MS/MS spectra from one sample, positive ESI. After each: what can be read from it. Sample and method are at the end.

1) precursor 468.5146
	272.296   9 (C17H38NO+)
	296.335   1
	300.325   1 (C19H42NO+)
	338.381   11 (C23H48N+)
	339.392   1
	340.395   5 (C23H50N+)
	356.389   13 (C23H50NO+)
	424.485   1
	451.367   1
	468.516   100 (C31H66NO+ (precursor))
Assignment: Ion C31H66NO+, likely [M]+ of C31H66NO; structure open. Class: Organonitrogen compounds. tR 10.1 min.

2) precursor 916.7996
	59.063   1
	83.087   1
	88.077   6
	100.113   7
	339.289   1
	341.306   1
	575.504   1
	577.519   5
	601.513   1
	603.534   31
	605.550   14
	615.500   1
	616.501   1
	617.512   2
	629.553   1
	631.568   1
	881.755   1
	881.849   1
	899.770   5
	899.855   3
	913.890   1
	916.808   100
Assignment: Neutral losses: NH3 to 899.770. Small ions: 100.113 C6H14N+, 88.077 C4H10NO+. Formula: undetermined. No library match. tR 10.2 min.

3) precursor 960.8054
	264.269   2 (C18H34N+)
	311.242   1
	575.509   2
	576.503   1 (C36H66NO4+)
	613.514   2
	615.533   12 (C40H71O4+)
	615.570   2 (C41H75O3+)
	637.516   4 (C42H69O4+)
	639.541   2 (C42H71O4+)
	649.522   2 (C43H69O4+)
	651.531   1 (C43H71O4+)
	651.546   2
	661.560   2 (C45H73O3+)
	673.509   2
	853.730   3 (C55H97O6+)
	854.715   3
	878.736   2 (C60H96NO3+ (loss of C2H10O3))
	942.861   17
	943.755   2
	943.795   6
	953.742   1
	960.802   100 (C62H106NO6+ (precursor))
Assignment: Ion formula probably C62H106NO6+. Class: Glycerolipids. tR 10.4 min.

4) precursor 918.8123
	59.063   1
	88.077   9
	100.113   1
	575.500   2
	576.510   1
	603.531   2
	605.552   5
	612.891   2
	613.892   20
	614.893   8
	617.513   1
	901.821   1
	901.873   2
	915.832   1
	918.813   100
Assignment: Small ions: 100.113 C6H14N+, 88.077 C4H10NO+. Formula: undetermined. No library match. tR 10.4 min.

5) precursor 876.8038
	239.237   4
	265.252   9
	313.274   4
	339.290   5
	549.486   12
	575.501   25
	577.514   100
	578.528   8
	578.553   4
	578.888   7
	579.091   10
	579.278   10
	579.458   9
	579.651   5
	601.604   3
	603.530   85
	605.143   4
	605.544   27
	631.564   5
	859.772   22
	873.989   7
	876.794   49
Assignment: Ion formula probably C55H106NO6+. The call may need more than this one scan. tR 10.6 min.

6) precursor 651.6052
	81.071   4 (C6H9+)
	121.100   1
	147.118   2
	161.133   2 (C12H17+)
	203.175   2
	219.211   2 (C16H27+)
	243.211   3 (C18H27+)
	257.226   2 (C19H29+)
	259.241   3 (C19H31+)
	264.272   1
	265.265   2
	283.265   2
	287.275   2 (C21H35+)
	301.289   3 (C22H37+)
	349.312   2
	363.326   21 (C24H43O2+)
	369.352   41 (C27H45+)
	375.326   3 (C25H43O2+)
	429.361   2
	443.392   2
	633.646   2
	651.610   100 (C45H79O2+ (precursor))
Assignment: A weak lead: CE 18:1, C45H78O2, [M+H]+. tR 11.0 min.

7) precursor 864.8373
	521.456   1
	549.488   12
	551.497   2
	563.506   4
	563.536   3
	564.504   4
	565.540   58
	575.496   1
	577.519   24
	578.522   2
	579.529   3
	579.557   1
	590.514   1
	591.569   100 (C39H75O3+)
	592.672   3
	593.584   47 (C39H77O3+)
	605.551   3
	619.602   15 (C41H79O3+)
	647.643   1
	804.627   1
	847.810   14 (C55H107O5+ (loss of NH3))
Assignment: Ion formula probably C55H110NO5+. tR 11.3 min.

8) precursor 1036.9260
	339.290   1 (C21H39O3+)
	603.536   2 (C39H71O4+)
	627.534   4 (C41H71O4+)
	631.565   3 (C41H75O4+)
	653.548   3 (C43H73O4+)
	655.567   3 (C43H75O4+)
	657.580   1 (C43H77O4+)
	659.597   7 (C43H79O4+)
	681.580   3 (C45H77O4+)
	683.596   2 (C45H79O4+)
	685.612   5 (C45H81O4+)
	687.627   5 (C45H83O4+)
	709.614   4 (C47H81O4+)
	711.624   2
	713.643   12 (C47H85O4+)
	735.628   1 (C49H83O4+)
	737.645   15 (C49H85O4+)
	763.656   1 (C51H87O4+)
	1001.893   2 (C67H117O5+ (loss of H2O + NH3))
	1019.900   20 (C67H119O6+ (loss of NH3))
	1033.599   1
	1036.923   100 (C67H122NO6+ (precursor))
Assignment: Ion formula probably C67H122NO6+. tR 11.3 min.

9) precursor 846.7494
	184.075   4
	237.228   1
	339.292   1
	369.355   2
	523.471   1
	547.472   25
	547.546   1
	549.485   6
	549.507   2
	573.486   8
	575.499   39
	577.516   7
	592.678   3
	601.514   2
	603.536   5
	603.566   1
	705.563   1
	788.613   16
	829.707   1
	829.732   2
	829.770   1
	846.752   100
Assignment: Ion formula C53H100NO6+; adduct and structure open. tR 11.3 min.

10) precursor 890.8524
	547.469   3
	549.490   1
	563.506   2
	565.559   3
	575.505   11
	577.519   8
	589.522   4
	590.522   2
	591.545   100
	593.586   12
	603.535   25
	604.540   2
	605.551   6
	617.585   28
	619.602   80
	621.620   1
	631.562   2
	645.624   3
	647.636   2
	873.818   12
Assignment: Ion formula probably C57H112NO5+. A better scan would help confirm this. tR 11.3 min.

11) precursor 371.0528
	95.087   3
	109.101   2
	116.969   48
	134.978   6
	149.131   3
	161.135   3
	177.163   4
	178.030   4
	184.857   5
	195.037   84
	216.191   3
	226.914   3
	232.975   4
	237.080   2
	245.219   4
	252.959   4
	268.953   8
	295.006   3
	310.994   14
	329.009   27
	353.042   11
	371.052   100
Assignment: Reads as metal adduct ion. tR 11.5 min.

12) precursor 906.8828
	549.488   4
	563.501   6
	577.520   17
	578.523   4
	579.527   6
	591.534   3
	593.582   2
	603.530   2
	604.536   6
	605.547   31
	606.550   16
	607.596   80
	619.605   17 (C41H79O3+)
	620.702   2
	621.618   10 (C41H81O3+)
	631.572   1
	632.572   2
	633.616   100 (C42H81O3+)
	635.633   16 (C42H83O3+)
	647.632   14 (C43H83O3+)
	661.646   5 (C44H85O3+)
	889.853   16 (C58H113O5+ (loss of NH3))
Assignment: Ion formula probably C58H116NO5+. tR 11.6 min.

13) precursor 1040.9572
	339.289   1
	601.518   1
	603.533   3 (C39H71O4+)
	629.550   19 (C41H73O4+)
	631.565   9 (C41H75O4+)
	657.580   11 (C43H77O4+)
	659.596   4 (C43H79O4+)
	661.612   1
	685.611   4 (C45H81O4+)
	687.628   12 (C45H83O4+)
	689.641   2 (C45H85O4+)
	713.645   11 (C47H85O4+)
	715.660   23 (C47H87O4+)
	739.657   1 (C49H87O4+)
	741.674   31 (C49H89O4+)
	743.691   2 (C49H91O4+)
	767.687   2
	769.705   1 (C51H93O4+)
	1005.924   2 (C67H121O5+ (loss of H2O + NH3))
	1023.930   11 (C67H123O6+ (loss of NH3))
	1037.610   1
	1040.953   100 (C67H126NO6+ (precursor))
Assignment: Ion C67H126NO6+, likely [M+NH4]+ of C67H122O6; structure open. tR 11.6 min.

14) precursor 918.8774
	59.063   2
	324.364   5 (C22H46N+)
	429.302   1
	549.488   2
	551.508   2
	575.502   1
	577.520   100 (C37H69O4+)
	591.531   6
	603.536   5
	605.550   23 (C39H73O4+)
	617.540   1
	618.554   3
	619.564   20 (C40H75O4+)
	621.621   2
	631.569   4
	633.587   2
	645.623   4
	647.637   3
	649.654   2
	661.618   3
	858.678   2
	901.846   2
Assignment: Ion formula probably C59H116NO5+. tR 11.7 min.

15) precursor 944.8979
	59.063   2
	324.363   4
	575.502   2
	577.520   6 (C37H69O4+)
	593.591   2
	601.517   2
	601.542   1
	603.535   100 (C39H71O4+)
	605.549   2
	617.545   1
	619.588   1
	621.618   30 (C41H81O3+)
	629.542   1
	631.566   9 (C41H75O4+)
	645.605   6
	647.630   1
	671.632   20 (C45H83O3+)
	673.653   2
	675.656   1
	687.644   1
	927.877   5 (C61H115O5+ (loss of NH3))
	944.894   100 (C61H118NO5+ (precursor))
Assignment: Ion formula probably C61H118NO5+. tR 11.7 min.

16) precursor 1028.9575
	589.519   1
	603.535   22 (C39H71O4+)
	617.551   16 (C40H73O4+)
	619.564   2
	631.567   14 (C41H75O4+)
	645.583   5 (C42H77O4+)
	659.596   2
	673.614   3 (C44H81O4+)
	675.628   2
	687.627   3 (C45H83O4+)
	701.645   17 (C46H85O4+)
	703.657   3 (C46H87O4+)
	715.659   16 (C47H87O4+)
	727.657   2
	729.675   53 (C48H89O4+)
	741.677   1
	743.691   3 (C49H91O4+)
	755.685   1
	757.707   1
	1011.933   7 (C66H123O6+ (loss of NH3))
	1025.650   1
	1028.954   100 (C66H126NO6+ (precursor))
Assignment: Ion C66H126NO6+, likely [M+NH4]+ of C66H122O6; structure open. tR 11.7 min.

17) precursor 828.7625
	135.117   1
	147.117   2
	161.132   2
	184.072   2
	233.225   1
	243.208   2
	257.225   1
	273.257   1
	369.352   100 (C27H45+)
	592.672   14 (C41H86N+)
	634.722   7
	811.731   4
	828.754   80 (C57H98NO2+ (precursor))
Assignment: Probably CE 30:5, C57H94O2, as [M+NH4]+. tR 11.9 min.

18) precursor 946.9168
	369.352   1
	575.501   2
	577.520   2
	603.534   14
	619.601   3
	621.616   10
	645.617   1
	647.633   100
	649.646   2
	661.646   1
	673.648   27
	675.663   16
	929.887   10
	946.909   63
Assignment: Neutral losses: NH3 to 929.887. Formula: undetermined. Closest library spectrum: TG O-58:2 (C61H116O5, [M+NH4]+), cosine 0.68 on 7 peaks; too weak to name it. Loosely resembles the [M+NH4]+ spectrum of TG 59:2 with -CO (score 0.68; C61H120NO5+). tR 11.9 min.

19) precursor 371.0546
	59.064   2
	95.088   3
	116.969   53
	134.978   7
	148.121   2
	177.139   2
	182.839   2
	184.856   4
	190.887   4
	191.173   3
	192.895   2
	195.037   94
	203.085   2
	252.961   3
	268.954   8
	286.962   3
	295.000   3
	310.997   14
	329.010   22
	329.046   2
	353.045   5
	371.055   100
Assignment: Reads as metal adduct ion. tR 11.9 min.

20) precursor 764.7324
	135.116   1
	147.116   2
	149.131   2
	161.133   2
	175.147   2
	184.072   1
	203.180   1
	217.201   2
	243.211   1
	257.227   1
	259.245   1
	287.276   3
	301.288   4
	313.288   2
	367.338   1
	368.175   1
	369.352   100 (C27H45+)
	381.351   10 (C28H45+)
	383.367   25 (C28H47+)
	579.526   2
	747.697   7
	764.728   41 (C52H94NO2+ (precursor))
Assignment: [M+NH4]+ of C52H90O2; probably SE 28:1/24:2, CCCCCC=CCC=CCCCCCCCCCCCCCC(=O)OC1CCC2(C)C(=CCC3C2CCC2(C)C(C(C)CCC(C)C(C)C)CCC32)C1 or a near isomer. tR 11.9 min.
Possible structures for C52H90O2 [M+NH4]+ (probability): SE 28:1/24:2, CCCCCC=CCC=CCCCCCCCCCCCCCC(=O)OC1CCC2(C)C(=CCC3C2CCC2(C)C(C(C)CCC(C)C(C)C)CCC32)C1 (0.36); other (0.64)

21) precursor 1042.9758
	603.535   16 (C39H71O4+)
	629.549   3 (C41H73O4+)
	631.566   30 (C41H75O4+)
	633.581   2 (C41H77O4+)
	657.582   6 (C43H77O4+)
	659.597   10 (C43H79O4+)
	661.611   2
	685.612   1
	687.628   9 (C45H83O4+)
	689.643   8 (C45H85O4+)
	713.643   2
	715.659   31 (C47H87O4+)
	717.676   4 (C47H89O4+)
	741.675   3 (C49H89O4+)
	743.690   49 (C49H91O4+)
	769.703   2 (C51H93O4+)
	771.723   2 (C51H95O4+)
	1007.930   1
	1021.909   1
	1025.949   8 (C67H125O6+ (loss of NH3))
	1039.618   2
	1042.969   100 (C67H128NO6+ (precursor))
Assignment: Ion formula probably C67H128NO6+. tR 11.9 min.

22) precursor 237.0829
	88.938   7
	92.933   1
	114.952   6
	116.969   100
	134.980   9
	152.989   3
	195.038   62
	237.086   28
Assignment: Probably not a sample metabolite as such: calcium adduct ion, CaC8H21O3S+. tR 11.9 min.

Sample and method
Species: Homo sapiens
Strain: HepG2
Material: cultured liver cells
Method: positive mode QTOF
Project: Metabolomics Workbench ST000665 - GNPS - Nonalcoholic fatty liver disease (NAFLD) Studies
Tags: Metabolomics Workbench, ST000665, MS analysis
